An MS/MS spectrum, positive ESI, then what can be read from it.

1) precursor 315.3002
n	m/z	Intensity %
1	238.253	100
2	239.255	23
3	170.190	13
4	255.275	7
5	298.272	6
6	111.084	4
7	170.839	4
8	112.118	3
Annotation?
Best ion formula, uncertain: C18H39N2O2+. RT 255 s.
Peak formulas, by exact mass: 170.190 C11H24N+; 238.253 C16H32N+ (C2H7NO2 lost); 298.272 C18H36NO2+ (NH3 lost)

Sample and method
Source given for the study: Scleractinia
MS platform: maXis
Preparation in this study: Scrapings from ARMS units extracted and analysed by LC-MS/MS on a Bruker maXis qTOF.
Sample metadata: material: ARMS unit scrapings; setting: coral reef with pH gradient, Papua New Guinea; method: maXis qTOF LC-MS
Project: Papua New Guinea pH gradient ARMS
MassIVE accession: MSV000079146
